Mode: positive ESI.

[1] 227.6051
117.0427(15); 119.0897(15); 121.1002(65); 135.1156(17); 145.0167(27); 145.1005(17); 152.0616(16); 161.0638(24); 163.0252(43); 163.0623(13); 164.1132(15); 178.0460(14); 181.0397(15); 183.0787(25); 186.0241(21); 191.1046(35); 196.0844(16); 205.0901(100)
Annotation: No confident formula. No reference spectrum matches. It comes off at 158 s.

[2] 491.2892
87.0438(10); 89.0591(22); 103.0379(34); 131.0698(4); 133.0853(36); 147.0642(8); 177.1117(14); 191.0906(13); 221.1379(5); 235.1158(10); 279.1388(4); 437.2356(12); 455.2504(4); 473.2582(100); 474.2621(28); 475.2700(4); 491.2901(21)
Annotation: Best ion formula, uncertain: C28H44O5P+. The call may need more than this one scan. It comes off at 164 s.

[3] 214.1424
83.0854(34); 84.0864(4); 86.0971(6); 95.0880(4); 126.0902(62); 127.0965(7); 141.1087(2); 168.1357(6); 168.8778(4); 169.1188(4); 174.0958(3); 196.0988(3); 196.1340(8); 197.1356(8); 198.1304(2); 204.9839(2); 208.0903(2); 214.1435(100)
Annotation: Likely formula C11H19NO3 ([M+H]+, ion C11H20NO3+). This scan alone may not settle the call. It comes off at 165 s.
Fragment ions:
  m/z 214.1435 precursor
  m/z 126.0902 C7H12NO+
  m/z 86.0971 C5H12N+
  m/z 83.0854 C6H11+

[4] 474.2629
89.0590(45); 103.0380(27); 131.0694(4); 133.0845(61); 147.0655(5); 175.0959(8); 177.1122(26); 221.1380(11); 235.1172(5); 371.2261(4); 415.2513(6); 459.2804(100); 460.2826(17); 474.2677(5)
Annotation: Fragments with one fitting formula: 103.0380 C4H7O3+, 89.0590 C4H9O2+. Often a marker: 89.0590 (polyethylene glycol unit); isomers are possible. No confident formula. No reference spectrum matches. It comes off at 166 s.

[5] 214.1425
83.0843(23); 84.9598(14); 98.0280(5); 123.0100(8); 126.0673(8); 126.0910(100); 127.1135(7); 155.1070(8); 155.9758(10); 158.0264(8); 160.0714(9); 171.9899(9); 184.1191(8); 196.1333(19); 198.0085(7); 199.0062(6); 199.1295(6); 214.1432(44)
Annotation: Likely formula C11H19NO3 ([M+H]+, ion C11H20NO3+). It comes off at 166 s.
Fragment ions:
  m/z 214.1432 precursor
  m/z 196.1333 C11H18NO2+
  m/z 155.1070 C9H15O2+
  m/z 126.0910 C7H12NO+
  m/z 83.0843 C6H11+

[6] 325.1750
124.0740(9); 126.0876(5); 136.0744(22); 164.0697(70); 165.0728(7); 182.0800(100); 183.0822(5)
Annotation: Likely formula C16H24N2O5 ([M+H]+, ion C16H25N2O5+). This scan alone may not settle the call. It comes off at 167 s.
Fragment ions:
  m/z 182.0800 C9H12NO3+
  m/z 164.0697 C9H10NO2+
  m/z 136.0744 C8H10NO+
  m/z 124.0740 C7H10NO+

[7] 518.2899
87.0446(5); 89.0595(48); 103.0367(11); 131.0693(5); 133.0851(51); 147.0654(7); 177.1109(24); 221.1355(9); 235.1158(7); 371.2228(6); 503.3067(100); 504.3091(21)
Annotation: Fragments with one fitting formula: 89.0595 C4H9O2+, 87.0446 C4H7O2+. Often a marker: 89.0595 (polyethylene glycol unit); isomers are possible. No confident formula. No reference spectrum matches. It comes off at 171 s.

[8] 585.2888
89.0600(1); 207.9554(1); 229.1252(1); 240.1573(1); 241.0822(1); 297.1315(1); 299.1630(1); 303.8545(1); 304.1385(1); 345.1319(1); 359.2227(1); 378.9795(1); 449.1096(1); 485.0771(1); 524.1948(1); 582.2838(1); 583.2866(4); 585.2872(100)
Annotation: Best ion formula, uncertain: C24H50KO13+. This scan alone may not settle the call. It comes off at 173 s.

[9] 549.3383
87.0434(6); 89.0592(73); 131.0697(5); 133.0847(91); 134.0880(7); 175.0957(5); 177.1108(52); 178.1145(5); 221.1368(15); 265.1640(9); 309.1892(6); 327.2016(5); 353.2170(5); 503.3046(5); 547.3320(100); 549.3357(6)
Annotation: Fragments with one fitting formula: 89.0592 C4H9O2+, 87.0434 C4H7O2+. Often a marker: 89.0592 (polyethylene glycol unit); isomers are possible. No confident formula. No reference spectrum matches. It comes off at 173 s.

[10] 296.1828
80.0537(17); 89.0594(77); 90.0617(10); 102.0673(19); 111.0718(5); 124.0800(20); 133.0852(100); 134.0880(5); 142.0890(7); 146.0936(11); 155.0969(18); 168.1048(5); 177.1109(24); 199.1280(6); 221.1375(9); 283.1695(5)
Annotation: Fragments with one fitting formula: 89.0594 C4H9O2+. Often a marker: 89.0594 (polyethylene glycol unit); isomers are possible. Tentative formulas, best first: C16H26NO4+ (score 0.21, explains 49%). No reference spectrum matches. It comes off at 177 s.

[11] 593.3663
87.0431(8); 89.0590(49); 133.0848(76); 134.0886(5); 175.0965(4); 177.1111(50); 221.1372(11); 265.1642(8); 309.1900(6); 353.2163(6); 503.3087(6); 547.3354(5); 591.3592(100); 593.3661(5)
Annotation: Fragments with one fitting formula: 89.0590 C4H9O2+, 87.0431 C4H7O2+. Often a marker: 89.0590 (polyethylene glycol unit); isomers are possible. No confident formula. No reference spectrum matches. It comes off at 179 s.

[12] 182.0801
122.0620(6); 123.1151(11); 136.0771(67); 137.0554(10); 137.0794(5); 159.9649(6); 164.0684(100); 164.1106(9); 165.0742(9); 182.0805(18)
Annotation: Likely formula C9H11NO3 ([M+H]+, ion C9H12NO3+). This scan alone may not settle the call. It comes off at 181 s.
Fragment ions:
  m/z 182.0805 precursor
  m/z 164.0684 C9H10NO2+

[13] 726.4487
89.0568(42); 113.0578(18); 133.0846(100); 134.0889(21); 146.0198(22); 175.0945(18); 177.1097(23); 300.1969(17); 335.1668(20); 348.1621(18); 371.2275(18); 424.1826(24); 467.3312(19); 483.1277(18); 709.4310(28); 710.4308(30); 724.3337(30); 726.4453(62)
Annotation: Best ion formula, uncertain: C31H68NO17+. This scan alone may not settle the call. It comes off at 181 s.

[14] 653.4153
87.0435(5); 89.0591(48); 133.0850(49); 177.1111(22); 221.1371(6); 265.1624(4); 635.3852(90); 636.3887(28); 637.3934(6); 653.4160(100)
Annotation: Fragments with one fitting formula: 89.0591 C4H9O2+, 87.0435 C4H7O2+. Often a marker: 89.0591 (polyethylene glycol unit); isomers are possible. No confident formula. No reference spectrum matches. It comes off at 182 s.

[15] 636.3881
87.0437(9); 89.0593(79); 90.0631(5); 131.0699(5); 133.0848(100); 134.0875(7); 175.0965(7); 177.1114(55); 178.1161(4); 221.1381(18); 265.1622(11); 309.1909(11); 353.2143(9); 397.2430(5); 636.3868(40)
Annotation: Fragments with one fitting formula: 89.0593 C4H9O2+, 87.0437 C4H7O2+. Often a marker: 89.0593 (polyethylene glycol unit); isomers are possible. No confident formula. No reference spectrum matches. It comes off at 182 s.

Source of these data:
Species: Homo sapiens
Mass spectrometer: maXis impact HD
Preparation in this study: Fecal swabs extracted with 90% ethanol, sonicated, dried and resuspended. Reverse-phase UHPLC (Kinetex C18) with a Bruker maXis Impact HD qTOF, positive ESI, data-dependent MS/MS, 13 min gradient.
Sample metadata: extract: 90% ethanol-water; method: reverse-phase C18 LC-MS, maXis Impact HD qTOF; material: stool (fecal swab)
Project: American Gut Phase 1 - Metabolomics
